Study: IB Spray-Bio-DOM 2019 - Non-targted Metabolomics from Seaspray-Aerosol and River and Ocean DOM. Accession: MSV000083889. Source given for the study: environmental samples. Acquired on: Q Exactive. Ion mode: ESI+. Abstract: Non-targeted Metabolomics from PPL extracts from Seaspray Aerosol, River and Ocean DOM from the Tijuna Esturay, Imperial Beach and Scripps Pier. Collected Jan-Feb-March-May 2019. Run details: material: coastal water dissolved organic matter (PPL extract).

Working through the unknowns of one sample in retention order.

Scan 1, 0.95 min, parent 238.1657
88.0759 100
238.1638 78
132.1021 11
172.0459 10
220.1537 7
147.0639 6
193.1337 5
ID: C10H24NO5+; most likely C10H23NO5 as [M+H]+. No structure assigned. Estimated probability 0.89.
Annotated peaks: 88.0759: C4H10NO+; 132.1021: C6H14NO2+; 220.1537: C10H22NO4+ (loss of H2O); 238.1638: C10H24NO5+ precursor
Ranked candidates for C10H23NO5 [M+H]+: OCCOCCOCCN(CCO)CCO: 0.08; OCCNCCOCCOCCOCCO: 0.05; none of these: 0.87

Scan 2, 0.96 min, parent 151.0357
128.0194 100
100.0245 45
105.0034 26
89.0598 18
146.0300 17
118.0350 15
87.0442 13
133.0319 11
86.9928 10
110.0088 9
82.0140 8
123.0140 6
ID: Likely magnesium adduct ion: MgC5H7N2O2+. A better scan would help confirm this. Estimated probability 0.76.

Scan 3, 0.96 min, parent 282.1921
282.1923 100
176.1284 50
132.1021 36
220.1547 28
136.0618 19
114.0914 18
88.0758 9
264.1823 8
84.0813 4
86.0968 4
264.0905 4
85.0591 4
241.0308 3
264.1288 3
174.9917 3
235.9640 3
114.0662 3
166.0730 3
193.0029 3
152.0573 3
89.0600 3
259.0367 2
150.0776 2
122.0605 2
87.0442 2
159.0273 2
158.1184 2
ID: Best ion formula, uncertain: C12H28NO6+. Estimated probability 0.65.
Annotated peaks: 84.0813: C5H10N+; 86.0968: C5H12N+; 87.0442: C4H7O2+; 88.0758: C4H10NO+; 89.0600: C4H9O2+; 114.0914: C6H12NO+; 122.0605: C7H8NO+; 132.1021: C6H14NO2+; 176.1284: C8H18NO3+; 220.1547: C10H22NO4+ (loss of C2H6O2); 282.1923: C12H28NO6+ precursor
Ranked candidates for C12H27NO6 [M+H]+: 2-[2-[bis[2-(2-hydroxyethoxy)ethyl]amino]ethoxy]ethanol, OCCOCCN(CCOCCO)CCOCCO: 0.12; none of these: 0.88

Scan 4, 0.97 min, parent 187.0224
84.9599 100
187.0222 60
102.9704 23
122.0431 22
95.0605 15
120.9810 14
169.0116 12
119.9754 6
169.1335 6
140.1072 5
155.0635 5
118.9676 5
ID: Neutral losses: H2O to 169.0116.

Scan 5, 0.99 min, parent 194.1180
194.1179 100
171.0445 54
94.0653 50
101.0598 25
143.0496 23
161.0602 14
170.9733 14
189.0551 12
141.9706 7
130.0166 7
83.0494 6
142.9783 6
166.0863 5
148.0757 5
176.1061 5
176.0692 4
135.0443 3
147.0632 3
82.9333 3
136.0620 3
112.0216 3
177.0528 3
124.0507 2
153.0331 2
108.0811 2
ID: The ion is C11H16NO2+. A better scan would help confirm this.

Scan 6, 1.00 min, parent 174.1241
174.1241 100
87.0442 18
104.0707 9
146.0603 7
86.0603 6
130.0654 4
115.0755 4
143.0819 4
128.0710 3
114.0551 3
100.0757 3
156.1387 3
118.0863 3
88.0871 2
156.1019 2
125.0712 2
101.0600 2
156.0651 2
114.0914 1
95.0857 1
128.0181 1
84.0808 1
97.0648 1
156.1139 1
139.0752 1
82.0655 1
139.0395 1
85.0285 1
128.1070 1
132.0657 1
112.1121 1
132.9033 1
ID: C7H16N3O2+; most likely C7H15N3O2 as [M+H]+. No structure assigned. Estimated probability 0.81.
Annotated peaks: 82.0655: C5H8N+ (loss of C2H8N2O2); 84.0808: C5H10N+ (loss of C2H6N2O2); 85.0285: C4H5O2+ (loss of C3H11N3); 86.0603: C4H8NO+ (loss of C3H8N2O); 87.0442: C4H7O2+ (loss of C3H9N3); 88.0871: C3H10N3+ (loss of C4H6O2); 97.0648: C6H9O+ (loss of CH7N3O); 100.0757: C5H10NO+ (loss of C2H6N2O); 101.0600: C5H9O2+ (loss of C2H7N3); 104.0707: C4H10NO2+ (loss of C3H6N2); 114.0551: C5H8NO2+ (loss of C2H8N2); 114.0914: C6H12NO+ (loss of CH4N2O); 115.0755: C6H11O2+ (loss of CH5N3); 118.0863: C5H12NO2+ (loss of C2H4N2); 125.0712: C6H9N2O+ (loss of CH7NO); 128.0710: C6H10NO2+ (loss of CH6N2); 143.0819: C6H11N2O2+ (loss of CH5N); 156.1139: C7H14N3O+ (loss of H2O); 174.1241: C7H16N3O2+ precursor
Ranked candidates for C7H15N3O2 [M+H]+: CN=C(NC)NCCCC(=O)O (in silico): 0.20; none of these: 0.80

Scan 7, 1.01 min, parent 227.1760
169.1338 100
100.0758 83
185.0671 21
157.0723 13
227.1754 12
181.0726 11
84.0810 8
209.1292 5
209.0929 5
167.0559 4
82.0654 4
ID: Best ion formula, uncertain: C12H23N2O2+. Estimated probability 0.67.
Annotated peaks: 82.0654: C5H8N+; 84.0810: C5H10N+; 100.0758: C5H10NO+; 169.1338: C9H17N2O+ (loss of C3H6O); 227.1754: C12H23N2O2+ precursor

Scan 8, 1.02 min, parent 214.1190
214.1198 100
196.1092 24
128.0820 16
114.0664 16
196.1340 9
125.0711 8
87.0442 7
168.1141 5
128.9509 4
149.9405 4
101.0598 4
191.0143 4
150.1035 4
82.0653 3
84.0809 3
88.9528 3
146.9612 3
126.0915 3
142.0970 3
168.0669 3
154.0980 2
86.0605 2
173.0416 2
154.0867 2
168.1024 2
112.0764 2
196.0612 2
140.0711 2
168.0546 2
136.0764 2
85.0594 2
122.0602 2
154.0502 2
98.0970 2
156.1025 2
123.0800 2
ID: C9H16N3O3+; most likely C9H15N3O3 as [M+H]+. No structure assigned. Estimated probability 0.82.
Annotated peaks: 82.0653: C5H8N+; 84.0809: C5H10N+; 86.0605: C4H8NO+; 87.0442: C4H7O2+; 98.0970: C6H12N+; 101.0598: C5H9O2+; 112.0764: C6H10NO+; 114.0664: C4H8N3O+; 122.0602: C7H8NO+ (loss of C2H8N2O2); 123.0800: C8H11O+ (loss of CH5N3O2); 125.0711: C6H9N2O+ (loss of C3H7NO2); 126.0915: C7H12NO+ (loss of C2H4N2O2); 128.0820: C5H10N3O+ (loss of C4H6O2); 136.0764: C8H10NO+ (loss of CH6N2O2); 140.0711: C7H10NO2+ (loss of C2H6N2O); 142.0970: C6H12N3O+ (loss of C3H4O2); 150.1035: C8H12N3+ (loss of CH2O2 + H2O); 154.0502: C7H8NO3+ (loss of C2H8N2); 154.0867: C8H12NO2+ (loss of CH4N2O); 154.0980: C7H12N3O+ (loss of C2H4O2); 156.1025: C8H14NO2+ (loss of CH2N2O); 168.1141: C8H14N3O+ (loss of CH2O2); 196.1092: C9H14N3O2+ (loss of H2O); 214.1198: C9H16N3O3+ precursor

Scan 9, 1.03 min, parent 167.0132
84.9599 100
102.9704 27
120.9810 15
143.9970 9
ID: Likely inorganic or metal-containing ion. Estimated probability 0.80.

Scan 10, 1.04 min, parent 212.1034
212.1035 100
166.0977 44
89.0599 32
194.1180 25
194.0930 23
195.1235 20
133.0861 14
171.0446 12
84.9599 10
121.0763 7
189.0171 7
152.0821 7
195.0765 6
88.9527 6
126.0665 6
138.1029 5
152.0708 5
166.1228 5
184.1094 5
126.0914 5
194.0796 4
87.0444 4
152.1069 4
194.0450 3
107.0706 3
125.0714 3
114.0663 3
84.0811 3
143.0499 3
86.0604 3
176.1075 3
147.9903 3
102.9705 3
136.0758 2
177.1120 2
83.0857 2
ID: C9H14N3O3+; most likely C9H13N3O3 as [M+H]+. No structure assigned. Estimated probability 0.76.
Annotated peaks: 83.0857: C6H11+; 84.0811: C5H10N+; 86.0604: C4H8NO+; 87.0444: C4H7O2+; 89.0599: C4H9O2+; 107.0706: C4H11O3+; 114.0663: C4H8N3O+ (loss of C5H6O2); 121.0763: C7H9N2+ (loss of C2H5NO3); 125.0714: C6H9N2O+ (loss of C3H5NO2); 126.0665: C5H8N3O+ (loss of C4H6O2); 126.0914: C7H12NO+ (loss of C2H2N2O2); 136.0758: C8H10NO+ (loss of CH4N2O2); 138.1029: C7H12N3+ (loss of C2H2O3); 152.0708: C8H10NO2+ (loss of CH4N2O); 152.0821: C7H10N3O+ (loss of C2H4O2); 166.0977: C8H12N3O+ (loss of CH2O2); 194.0930: C9H12N3O2+ (loss of H2O); 195.0765: C9H11N2O3+ (loss of NH3); 212.1035: C9H14N3O3+ precursor

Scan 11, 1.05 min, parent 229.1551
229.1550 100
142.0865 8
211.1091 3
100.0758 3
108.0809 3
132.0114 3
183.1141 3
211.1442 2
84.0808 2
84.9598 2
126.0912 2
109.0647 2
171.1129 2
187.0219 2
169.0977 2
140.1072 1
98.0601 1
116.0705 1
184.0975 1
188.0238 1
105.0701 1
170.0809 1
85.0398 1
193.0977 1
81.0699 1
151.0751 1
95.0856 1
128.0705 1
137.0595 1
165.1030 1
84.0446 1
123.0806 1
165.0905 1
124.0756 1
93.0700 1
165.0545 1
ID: C11H21N2O3+; most likely C11H20N2O3 as [M+H]+. No structure assigned. A better scan would help confirm this. Estimated probability 0.76.
Annotated peaks: 81.0699: C6H9+; 84.0446: C4H6NO+; 84.0808: C5H10N+; 85.0398: C3H5N2O+; 93.0700: C7H9+; 95.0856: C7H11+; 98.0601: C5H8NO+; 100.0758: C5H10NO+; 105.0701: C8H9+; 108.0809: C7H10N+; 109.0647: C7H9O+; 116.0705: C5H10NO2+; 123.0806: C8H11O+; 124.0756: C7H10NO+; 126.0912: C7H12NO+; 128.0705: C6H10NO2+; 137.0595: C8H9O2+ (loss of C3H12N2O); 140.1072: C8H14NO+ (loss of C3H7NO2); 142.0865: C7H12NO2+ (loss of C4H9NO); 151.0751: C9H11O2+ (loss of C2H10N2O); 165.0905: C10H13O2+ (loss of CH8N2O); 165.1030: C9H13N2O+ (loss of C2H8O2); 169.0977: C8H13N2O2+ (loss of C3H8O); 170.0809: C8H12NO3+ (loss of C3H9N); 171.1129: C8H15N2O2+ (loss of C3H6O); 184.0975: C9H14NO3+ (loss of C2H7N); 211.1442: C11H19N2O2+ (loss of H2O); 229.1550: C11H21N2O3+ precursor

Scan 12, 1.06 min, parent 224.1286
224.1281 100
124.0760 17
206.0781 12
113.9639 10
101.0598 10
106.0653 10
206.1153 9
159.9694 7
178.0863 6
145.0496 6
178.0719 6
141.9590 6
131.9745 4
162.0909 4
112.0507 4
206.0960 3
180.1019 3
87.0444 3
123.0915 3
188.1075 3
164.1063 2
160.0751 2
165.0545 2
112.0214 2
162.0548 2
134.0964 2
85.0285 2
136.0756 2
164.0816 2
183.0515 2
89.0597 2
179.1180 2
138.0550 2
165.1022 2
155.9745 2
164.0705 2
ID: Best ion formula, uncertain: C12H18NO3+.

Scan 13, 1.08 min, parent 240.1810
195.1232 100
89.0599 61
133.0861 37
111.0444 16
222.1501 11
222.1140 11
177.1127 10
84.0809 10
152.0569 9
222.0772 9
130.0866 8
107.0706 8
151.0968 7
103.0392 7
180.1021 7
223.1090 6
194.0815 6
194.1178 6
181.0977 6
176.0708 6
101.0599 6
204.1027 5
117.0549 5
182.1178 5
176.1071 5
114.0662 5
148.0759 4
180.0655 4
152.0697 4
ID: C10H26NO5+; most likely C10H22O5 as [M+NH4]+. No structure assigned. Estimated probability 0.89.
Annotated peaks: 89.0599: C4H9O2+; 101.0599: C5H9O2+; 103.0392: C4H7O3+; 107.0706: C4H11O3+; 111.0444: C6H7O2+; 117.0549: C5H9O3+; 151.0968: C6H15O4+ (loss of C4H11NO); 177.1127: C8H17O4+ (loss of C2H9NO); 195.1232: C8H19O5+ (loss of C2H7N)
Ranked candidates for C10H22O5 [M+NH4]+: 3,6,9,12-Tetraoxatetradecan-1-ol, CCOCCOCCOCCOCCO: 0.43; none of these: 0.57

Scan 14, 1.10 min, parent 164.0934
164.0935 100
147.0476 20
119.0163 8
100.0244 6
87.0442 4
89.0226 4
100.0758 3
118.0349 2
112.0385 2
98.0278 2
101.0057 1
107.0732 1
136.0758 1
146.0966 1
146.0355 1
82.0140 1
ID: C7H10N5+; most likely C7H9N5 as [M+H]+. No structure assigned.

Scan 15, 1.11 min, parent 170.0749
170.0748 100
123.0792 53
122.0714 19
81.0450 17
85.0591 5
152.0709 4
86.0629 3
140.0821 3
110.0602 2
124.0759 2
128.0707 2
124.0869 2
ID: C7H12N3S+; most likely C7H11N3S as [M+H]+. No structure assigned. Class: Diazines. Estimated probability 0.75.
Annotated peaks: 81.0450: C4H5N2+ (loss of C3H7NS); 122.0714: C6H8N3+ (loss of CH4S); 123.0792: C6H9N3+•; 124.0869: C6H10N3+ (loss of CH2S); 170.0748: C7H12N3S+ precursor
Ranked candidates for C7H11N3S [M+H]+: 2-methyl-5-(methylsulfanylmethyl)pyrimidin-4-amine, CSCc1cnc(C)nc1N: 0.47; none of these: 0.53
